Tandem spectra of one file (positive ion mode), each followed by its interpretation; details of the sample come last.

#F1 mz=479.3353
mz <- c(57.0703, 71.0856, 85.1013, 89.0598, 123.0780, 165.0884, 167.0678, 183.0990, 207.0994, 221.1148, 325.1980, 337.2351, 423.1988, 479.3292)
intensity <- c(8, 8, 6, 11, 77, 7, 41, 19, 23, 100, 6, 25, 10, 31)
annotation <- c("C4H9+", "C5H11+", "C6H13+", NA, "C6H12NaO+", "C8H14NaO2+", "C7H12NaO3+", "C8H16NaO3+", "C10H16NaO3+", "C11H18NaO3+", "C16H30NaO5+", "C18H34NaO4+", NA, "C26H48NaO6+ (precursor)")
Annotation: Likely formula C26H48O6 ([M+Na]+, ion C26H48NaO6+). A better scan would help confirm this. Retention time: 6.3 min.

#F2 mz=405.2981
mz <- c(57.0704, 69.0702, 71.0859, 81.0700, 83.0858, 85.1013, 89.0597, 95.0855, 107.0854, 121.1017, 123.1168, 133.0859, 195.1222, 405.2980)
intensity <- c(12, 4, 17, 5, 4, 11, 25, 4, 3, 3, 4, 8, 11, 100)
annotation <- c("C4H9+", "C5H9+", "C5H11+", "C6H9+", "C6H11+", "C6H13+", NA, "C7H11+", "C8H11+", "C9H13+", "C9H15+", NA, NA, "C23H42NaO4+ (precursor)")
Annotation: A weak lead: MG 20:2, C23H42O4, [M+Na]+. This ion alone may not settle the call. Retention time: 6.4 min.

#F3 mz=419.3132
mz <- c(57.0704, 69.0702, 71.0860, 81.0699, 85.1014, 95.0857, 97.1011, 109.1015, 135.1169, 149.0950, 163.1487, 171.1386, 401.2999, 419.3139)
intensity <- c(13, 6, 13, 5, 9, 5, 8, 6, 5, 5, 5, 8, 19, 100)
annotation <- c("C4H9+", "C5H9+", "C5H11+", "C6H9+", "C6H13+", "C7H11+", "C7H13+", "C8H13+", "C10H15+", NA, "C12H19+", "C10H19O2+", NA, "C24H44NaO4+ (precursor)")
Annotation: Likely formula C24H44O4 ([M+Na]+, ion C24H44NaO4+). A better scan would help confirm this. Retention time: 6.5 min.

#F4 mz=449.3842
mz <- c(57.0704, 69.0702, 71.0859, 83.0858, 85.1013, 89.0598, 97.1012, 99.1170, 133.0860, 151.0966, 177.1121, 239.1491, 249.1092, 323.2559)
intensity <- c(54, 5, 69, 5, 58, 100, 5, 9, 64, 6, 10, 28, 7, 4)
annotation <- c("C4H9+", "C5H9+", "C5H11+", "C6H11+", "C6H13+", NA, "C7H13+", "C7H15+", NA, "C6H15O4+", NA, "C10H23O6+", NA, NA)
Annotation: Tentatively CCCCCCCCCCCCCCCOCCOCCOCCOCCOCCO or a related isomer (C25H52O6, [M+H]+). Retention time: 6.3 min.
Structure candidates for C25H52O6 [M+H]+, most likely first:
  CCCCCCCCCCCCCCCOCCOCCOCCOCCOCCO: 62%
  none of these: 38%

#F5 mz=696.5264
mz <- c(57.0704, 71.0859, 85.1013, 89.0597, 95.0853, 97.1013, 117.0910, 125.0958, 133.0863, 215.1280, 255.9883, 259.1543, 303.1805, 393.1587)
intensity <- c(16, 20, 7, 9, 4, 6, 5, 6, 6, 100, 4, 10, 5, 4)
annotation <- c("C4H9+", "C5H11+", "C6H13+", "C4H9O2+", NA, "C7H13+", "C6H13O2+", "C8H13O+", "C6H13O3+", "C11H19O4+", NA, "C13H23O5+", "C15H27O6+", NA)
Annotation: Likely formula C36H70O11 ([M+NH4]+, ion C36H74NO11+). Retention time: 6.4 min.
Structure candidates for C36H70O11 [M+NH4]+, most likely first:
  CCCCCCCCCCCCCOCCOCCOCCOCCOCCOCCOCCOC(=O)CCCCCCCC(=O)O (in silico): 12%
  none of these: 88%

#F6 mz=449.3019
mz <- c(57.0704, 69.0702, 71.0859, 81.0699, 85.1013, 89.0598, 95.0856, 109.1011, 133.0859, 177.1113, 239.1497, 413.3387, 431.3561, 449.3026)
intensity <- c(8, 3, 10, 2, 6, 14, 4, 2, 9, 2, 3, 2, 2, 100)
annotation <- c("C4H9+", "C5H9+", "C5H11+", "C6H9+", "C6H13+", NA, "C7H11+", "C8H13+", NA, NA, NA, NA, NA, "C28H42NaO3+ (precursor)")
Annotation: Tentative composition C28H42NaO3+. This ion alone may not settle the call. Retention time: 6.4 min.

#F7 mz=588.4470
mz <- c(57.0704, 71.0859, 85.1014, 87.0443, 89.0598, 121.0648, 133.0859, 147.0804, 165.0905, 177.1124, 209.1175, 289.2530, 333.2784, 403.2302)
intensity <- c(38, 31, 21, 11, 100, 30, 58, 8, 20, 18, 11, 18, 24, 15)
annotation <- c("C4H9+", "C5H11+", "C6H13+", "C4H7O2+", NA, "C8H9O+", NA, "C10H11O+", "C10H13O2+", NA, "C12H17O3+", "C20H33O+", NA, NA)
Annotation: Tentatively CCCCCCCCCCCCc1ccc(OCCOCCOCCOCCOCCOCCOCCO)cc1 or a related isomer (C32H58O8, [M+NH4]+). Retention time: 6.3 min.
Structure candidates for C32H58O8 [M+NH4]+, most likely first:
  CCCCCCCCCCCCc1ccc(OCCOCCOCCOCCOCCOCCOCCO)cc1: 9%
  CCCCCCCCCCC(C)c1ccc(OCCOCCOCCOCCOCCOCCOCCO)cc1 (in silico): 3%
  none of these: 88%

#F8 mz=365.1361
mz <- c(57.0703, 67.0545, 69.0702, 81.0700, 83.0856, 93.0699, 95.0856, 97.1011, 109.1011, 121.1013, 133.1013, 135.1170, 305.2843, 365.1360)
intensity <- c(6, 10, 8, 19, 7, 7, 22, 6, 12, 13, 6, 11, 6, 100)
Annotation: Low-mass fragments fit 135.1170 C10H15+, 133.1013 C10H13+, 121.1013 C9H13+, 109.1011 C8H13+, 97.1011 C7H13+, 95.0856 C7H11+, 93.0699 C7H9+, 83.0856 C6H11+, 81.0700 C6H9+, 69.0702 C5H9+, 67.0545 C5H7+, 57.0703 C4H9+. Retention time: 6.4 min.

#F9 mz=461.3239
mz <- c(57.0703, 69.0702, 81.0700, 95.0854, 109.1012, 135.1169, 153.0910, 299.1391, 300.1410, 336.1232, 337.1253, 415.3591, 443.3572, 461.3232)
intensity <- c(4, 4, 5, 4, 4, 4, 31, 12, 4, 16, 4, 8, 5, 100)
annotation <- c("C4H9+", "C5H9+", "C6H9+", "C7H11+", "C8H13+", "C10H15+", "C9H13O2+", NA, NA, NA, NA, NA, NA, "C26H46NaO5+ (precursor)")
Annotation: Tentative composition C26H46NaO5+. This ion alone may not settle the call. Retention time: 6.4 min.

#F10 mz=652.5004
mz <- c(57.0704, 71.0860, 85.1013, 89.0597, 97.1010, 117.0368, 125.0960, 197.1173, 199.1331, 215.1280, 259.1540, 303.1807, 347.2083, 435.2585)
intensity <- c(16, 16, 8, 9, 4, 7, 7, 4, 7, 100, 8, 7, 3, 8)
annotation <- c("C4H9+", "C5H11+", "C6H13+", NA, NA, NA, "C8H13O+", "C11H17O3+", "C11H19O3+", "C11H19O4+", "C13H23O5+", "C15H27O6+", NA, NA)
Annotation: Tentative composition C34H70NO10+. Retention time: 6.4 min.

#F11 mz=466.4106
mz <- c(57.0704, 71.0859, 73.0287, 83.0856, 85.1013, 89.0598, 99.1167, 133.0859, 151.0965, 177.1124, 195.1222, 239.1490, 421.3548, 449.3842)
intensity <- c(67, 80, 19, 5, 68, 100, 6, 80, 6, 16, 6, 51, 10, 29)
annotation <- c("C4H9+", "C5H11+", "C3H5O2+", "C6H11+", "C6H13+", NA, "C7H15+", NA, "C6H15O4+", NA, "C8H19O5+", "C10H23O6+", NA, "C25H53O6+")
Annotation: Tentatively CCCCCCCCCCCCCCCOCCOCCOCCOCCOCCO or a related isomer (C25H52O6, [M+NH4]+). Retention time: 6.3 min.
Structure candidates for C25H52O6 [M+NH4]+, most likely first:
  CCCCCCCCCCCCCCCOCCOCCOCCOCCOCCO: 55%
  none of these: 45%

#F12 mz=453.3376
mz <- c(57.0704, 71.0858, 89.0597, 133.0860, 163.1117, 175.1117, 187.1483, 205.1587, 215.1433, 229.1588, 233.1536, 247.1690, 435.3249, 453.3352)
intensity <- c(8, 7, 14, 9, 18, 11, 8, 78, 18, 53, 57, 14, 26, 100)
annotation <- c("C4H9+", "C5H11+", NA, NA, "C11H15O+", "C12H15O+", "C14H19+", "C14H21O+", "C15H19O+", "C16H21O+", "C15H21O2+", "C16H23O2+", "C30H43O2+", "C30H45O3+ (precursor)")
Annotation: Ion formula C30H45O3+; adduct and structure open. A better scan would help confirm this. Retention time: 6.2 min.

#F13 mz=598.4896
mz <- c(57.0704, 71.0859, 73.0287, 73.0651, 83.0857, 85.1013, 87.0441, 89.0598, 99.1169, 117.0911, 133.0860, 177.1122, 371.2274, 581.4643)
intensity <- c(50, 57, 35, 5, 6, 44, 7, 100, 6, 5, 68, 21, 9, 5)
annotation <- c("C4H9+", "C5H11+", "C3H5O2+", "C4H9O+", "C6H11+", "C6H13+", "C4H7O2+", NA, "C7H15+", "C6H13O2+", NA, NA, "C16H35O9+", "C31H65O9+")
Annotation: Tentatively CCCCCCCCCCCCCCCOCCOCCOCCOCCOCCOCCOCCOCCO or a related isomer (C31H64O9, [M+NH4]+). Retention time: 6.2 min.
Structure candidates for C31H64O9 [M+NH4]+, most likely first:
  CCCCCCCCCCCCCCCOCCOCCOCCOCCOCCOCCOCCOCCO: 65%
  none of these: 35%

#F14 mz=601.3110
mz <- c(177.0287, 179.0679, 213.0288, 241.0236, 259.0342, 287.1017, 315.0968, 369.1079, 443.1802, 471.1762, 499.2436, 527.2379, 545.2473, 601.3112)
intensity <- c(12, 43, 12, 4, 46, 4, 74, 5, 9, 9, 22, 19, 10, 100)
annotation <- c("C4H11NaO4P+", "C8H12NaO3+", "C7H11NaO4P+", "C8H11NaO5P+", "C8H13NaO6P+", "C11H21NaO5P+", "C12H21NaO6P+", "C15H23NaO7P+", "C19H33NaO8P+", "C20H33NaO9P+", "C23H41NaO8P+", "C24H41NaO9P+", "C24H43NaO10P+", "C28H51NaO10P+ (precursor)")
Annotation: Likely formula C28H51O10P ([M+Na]+, ion C28H51NaO10P+). Retention time: 6.5 min.

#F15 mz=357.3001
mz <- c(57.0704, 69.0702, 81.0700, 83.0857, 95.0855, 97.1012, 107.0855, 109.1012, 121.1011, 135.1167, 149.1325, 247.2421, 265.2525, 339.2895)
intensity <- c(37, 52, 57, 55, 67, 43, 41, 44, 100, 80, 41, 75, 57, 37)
annotation <- c("C4H9+", "C5H9+", "C6H9+", "C6H11+", "C7H11+", "C7H13+", "C8H11+", "C8H13+", "C9H13+", "C10H15+", "C11H17+", "C18H31+", "C18H33O+", "C21H39O3+")
Annotation: A weak lead: MG 18:1, C21H40O4, [M+H]+. Retention time: 6.4 min.

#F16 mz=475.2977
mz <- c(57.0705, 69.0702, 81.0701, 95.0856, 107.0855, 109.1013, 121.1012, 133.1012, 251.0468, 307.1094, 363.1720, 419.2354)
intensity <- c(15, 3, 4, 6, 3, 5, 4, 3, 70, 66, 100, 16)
annotation <- c("C4H9+", NA, "C6H9+", "C7H11+", NA, "C8H13+", "C9H13+", NA, "C12H12O4P+", "C16H20O4P+", "C20H28O4P+", "C24H36O4P+")
Annotation: [M+H]+ of C28H43O4P; best candidate, uncertain: bis(2,4-ditert-butylphenyl) hydrogen phosphate, CC(C)(C)c1ccc(OP(=O)(O)Oc2ccc(C(C)(C)C)cc2C(C)(C)C)c(C(C)(C)C)c1. Retention time: 6.2 min.
Structure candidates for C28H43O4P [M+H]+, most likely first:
  bis(2,4-ditert-butylphenyl) hydrogen phosphate, CC(C)(C)c1ccc(OP(=O)(O)Oc2ccc(C(C)(C)C)cc2C(C)(C)C)c(C(C)(C)C)c1: 56%
  none of these: 44%

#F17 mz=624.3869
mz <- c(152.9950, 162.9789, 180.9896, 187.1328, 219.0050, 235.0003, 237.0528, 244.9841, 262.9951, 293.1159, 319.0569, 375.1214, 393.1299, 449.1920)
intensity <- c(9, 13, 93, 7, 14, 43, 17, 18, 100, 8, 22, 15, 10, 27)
annotation <- c("C3H6O5P+", "C4H4O5P+", "C4H6O6P+", "C10H19O3+", "C7H8O6P+", "C7H8O7P+", "C8H14O6P+", "C8H6O7P+", "C8H8O8P+", "C12H22O6P+", "C12H16O8P+", NA, NA, NA)
Annotation: Tentative composition C30H59NO10P+. Retention time: 6.5 min.

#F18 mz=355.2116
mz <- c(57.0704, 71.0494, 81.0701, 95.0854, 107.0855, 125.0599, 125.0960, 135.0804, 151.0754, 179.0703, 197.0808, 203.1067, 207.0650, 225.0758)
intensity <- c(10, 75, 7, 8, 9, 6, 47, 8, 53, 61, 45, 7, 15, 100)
annotation <- c("C4H9+", "C4H7O+", "C6H9+", "C7H11+", "C8H11+", "C7H9O2+", "C8H13O+", "C9H11O+", "C9H11O2+", "C10H11O3+", "C10H13O4+", NA, NA, "C11H13O5+")
Annotation: Likely formula C19H30O6 ([M+H]+, ion C19H31O6+). Retention time: 6.2 min.

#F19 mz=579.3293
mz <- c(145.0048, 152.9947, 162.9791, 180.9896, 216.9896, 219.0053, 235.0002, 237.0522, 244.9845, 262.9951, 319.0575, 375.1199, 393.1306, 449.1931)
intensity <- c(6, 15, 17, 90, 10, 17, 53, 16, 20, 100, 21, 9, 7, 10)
annotation <- c("C5H6O3P+", "C3H6O5P+", "C4H4O5P+", "C4H6O6P+", "C7H6O6P+", "C7H8O6P+", "C7H8O7P+", "C8H14O6P+", "C8H6O7P+", "C8H8O8P+", NA, NA, "C16H26O9P+", "C20H34O9P+")
Annotation: Likely formula C28H51O10P ([M+H]+, ion C28H52O10P+). Retention time: 6.5 min.
Structure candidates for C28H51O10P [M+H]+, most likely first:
  CCCCOC(=O)CC(C(=O)OCCCC)P(=O)(OCCCC)C(CC(=O)OCCCC)C(=O)OCCCC (in silico): 18%
  none of these: 82%

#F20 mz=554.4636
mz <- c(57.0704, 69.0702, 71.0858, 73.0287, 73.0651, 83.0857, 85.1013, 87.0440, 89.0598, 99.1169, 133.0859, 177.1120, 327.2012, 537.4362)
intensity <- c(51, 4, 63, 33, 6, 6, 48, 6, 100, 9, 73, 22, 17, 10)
annotation <- c("C4H9+", "C5H9+", "C5H11+", "C3H5O2+", "C4H9O+", "C6H11+", "C6H13+", "C4H7O2+", NA, "C7H15+", NA, NA, "C14H31O8+", "C29H61O8+")
Annotation: Tentatively CCCCCCCCCCCCCCCOCCOCCOCCOCCOCCOCCOCCO or a related isomer (C29H60O8, [M+NH4]+). Retention time: 6.2 min.
Structure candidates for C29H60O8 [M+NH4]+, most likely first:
  CCCCCCCCCCCCCCCOCCOCCOCCOCCOCCOCCOCCO: 64%
  none of these: 36%

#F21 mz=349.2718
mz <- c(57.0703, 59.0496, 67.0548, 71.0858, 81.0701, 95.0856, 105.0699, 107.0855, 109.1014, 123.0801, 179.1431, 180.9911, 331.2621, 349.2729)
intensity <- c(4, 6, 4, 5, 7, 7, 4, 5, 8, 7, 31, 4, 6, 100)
annotation <- c("C4H9+", "C3H7O+", "C5H7+", "C5H11+", "C6H9+", "C7H11+", "C8H9+", "C8H11+", "C8H13+", "C8H11O+", "C12H19O+", NA, NA, "C20H38NaO3+ (precursor)")
Annotation: Tentative composition C20H38NaO3+. This ion alone may not settle the call. Retention time: 6.4 min.

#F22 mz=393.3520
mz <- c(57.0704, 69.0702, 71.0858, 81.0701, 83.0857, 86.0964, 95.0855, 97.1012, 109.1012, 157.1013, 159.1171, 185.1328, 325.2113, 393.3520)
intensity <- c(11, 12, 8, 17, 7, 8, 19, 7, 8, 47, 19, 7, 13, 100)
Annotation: Low-mass fragments fit 159.1171 C12H15+, 157.1013 C12H13+, 109.1012 C8H13+, 97.1012 C7H13+, 95.0855 C7H11+, 86.0964 C5H12N+, 83.0857 C6H11+, 81.0701 C6H9+, 71.0858 C5H11+, 69.0702 C5H9+. Possible markers: 86.0964 (leucine or isoleucine immonium). Retention time: 6.4 min.

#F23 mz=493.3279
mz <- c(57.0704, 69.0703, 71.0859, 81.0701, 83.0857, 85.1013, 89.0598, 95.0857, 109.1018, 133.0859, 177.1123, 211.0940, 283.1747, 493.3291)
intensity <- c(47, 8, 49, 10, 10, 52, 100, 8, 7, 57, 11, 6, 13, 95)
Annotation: Low-mass fragments fit 133.0859 C6H13O3+, 95.0857 C7H11+, 89.0598 C4H9O2+, 85.1013 C6H13+, 83.0857 C6H11+, 81.0701 C6H9+, 71.0859 C5H11+, 69.0703 C5H9+. Possible markers: 133.0859 (polyethylene glycol unit), 89.0598 (polyethylene glycol unit). Ranked ion formulas (unconfirmed): C25H50O7P+ (80% of fragment height). Retention time: 6.3 min.

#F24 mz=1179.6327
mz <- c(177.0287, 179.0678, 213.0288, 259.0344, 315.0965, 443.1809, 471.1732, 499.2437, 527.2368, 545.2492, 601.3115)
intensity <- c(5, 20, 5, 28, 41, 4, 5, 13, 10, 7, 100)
annotation <- c("C4H11NaO4P+", "C8H12NaO3+", "C7H11NaO4P+", "C8H13NaO6P+", "C12H21NaO6P+", NA, NA, NA, NA, NA, NA)
Annotation: Likely formula C28H51O10P ([2M+Na]+, ion C56H102NaO20P2+). This ion alone may not settle the call. Retention time: 6.5 min.

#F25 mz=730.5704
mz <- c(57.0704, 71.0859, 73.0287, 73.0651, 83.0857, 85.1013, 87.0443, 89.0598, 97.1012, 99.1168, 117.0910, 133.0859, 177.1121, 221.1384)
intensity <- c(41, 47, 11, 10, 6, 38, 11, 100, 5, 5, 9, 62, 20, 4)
annotation <- c("C4H9+", "C5H11+", "C3H5O2+", "C4H9O+", "C6H11+", "C6H13+", "C4H7O2+", "C4H9O2+", "C7H13+", "C7H15+", "C6H13O2+", "C6H13O3+", "C8H17O4+", "C10H21O5+")
Annotation: Tentatively CCCCCCCCCCCCCCCOCCOCCOCCOCCOCCOCCOCCOCCOCCOCCOCCO or a related isomer (C37H76O12, [M+NH4]+). Retention time: 6.2 min.
Structure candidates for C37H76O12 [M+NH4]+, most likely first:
  CCCCCCCCCCCCCCCOCCOCCOCCOCCOCCOCCOCCOCCOCCOCCOCCO: 51%
  none of these: 49%

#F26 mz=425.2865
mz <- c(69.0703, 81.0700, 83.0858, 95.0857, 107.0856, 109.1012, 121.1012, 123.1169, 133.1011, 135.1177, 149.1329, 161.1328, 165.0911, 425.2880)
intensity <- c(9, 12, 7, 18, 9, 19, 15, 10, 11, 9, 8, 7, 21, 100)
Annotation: Low-mass fragments fit 165.0911 C10H13O2+, 161.1328 C12H17+, 149.1329 C11H17+, 133.1011 C10H13+, 123.1169 C9H15+, 121.1012 C9H13+, 109.1012 C8H13+, 107.0856 C8H11+, 95.0857 C7H11+, 83.0858 C6H11+, 81.0700 C6H9+, 69.0703 C5H9+. Retention time: 6.5 min.

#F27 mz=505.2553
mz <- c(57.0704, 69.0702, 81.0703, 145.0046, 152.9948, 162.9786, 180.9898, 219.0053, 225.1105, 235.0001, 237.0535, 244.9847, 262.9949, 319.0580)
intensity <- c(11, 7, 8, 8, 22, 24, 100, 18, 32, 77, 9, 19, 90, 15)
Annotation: Low-mass fragments fit 81.0703 C6H9+, 69.0702 C5H9+, 57.0704 C4H9+. Retention time: 6.5 min.

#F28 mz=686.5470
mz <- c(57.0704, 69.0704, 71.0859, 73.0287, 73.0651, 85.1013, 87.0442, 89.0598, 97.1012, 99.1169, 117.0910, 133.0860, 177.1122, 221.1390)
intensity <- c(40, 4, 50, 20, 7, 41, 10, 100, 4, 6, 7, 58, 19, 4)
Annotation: Low-mass fragments fit 133.0860 C6H13O3+, 117.0910 C6H13O2+, 99.1169 C7H15+, 89.0598 C4H9O2+, 87.0442 C4H7O2+, 85.1013 C6H13+, 73.0651 C4H9O+, 73.0287 C3H5O2+, 71.0859 C5H11+, 57.0704 C4H9+. Possible markers: 133.0860 (polyethylene glycol unit), 89.0598 (polyethylene glycol unit). Retention time: 6.2 min.

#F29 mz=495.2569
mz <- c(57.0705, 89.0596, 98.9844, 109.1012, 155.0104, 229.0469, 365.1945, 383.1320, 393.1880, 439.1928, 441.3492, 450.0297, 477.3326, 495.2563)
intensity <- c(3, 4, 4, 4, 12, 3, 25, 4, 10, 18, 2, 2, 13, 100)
annotation <- c("C4H9+", "C4H9O2+", NA, "C8H13+", NA, NA, "C18H30NaO6+", "C16H24NaO9+", "C19H30NaO7+", "C20H32NaO9+", NA, NA, NA, "C24H40NaO9+ (precursor)")
Annotation: Likely formula C24H40O9 ([M+Na]+, ion C24H40NaO9+). This ion alone may not settle the call. Retention time: 6.3 min.

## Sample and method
Organism or sample type: Homo sapiens
Acquired on: Q Exactive
Study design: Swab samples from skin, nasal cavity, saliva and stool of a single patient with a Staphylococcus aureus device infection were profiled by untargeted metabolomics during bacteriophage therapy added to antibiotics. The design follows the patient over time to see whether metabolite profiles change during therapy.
Extract: ethanol-water (9:1)
Clinical group: Staphylococcus aureus device infection
Method: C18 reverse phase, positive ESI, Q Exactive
Material: feces swab
Time: day 20
Treatment: bacteriophage therapy with antibiotics
Title: Bacteriophage
MassIVE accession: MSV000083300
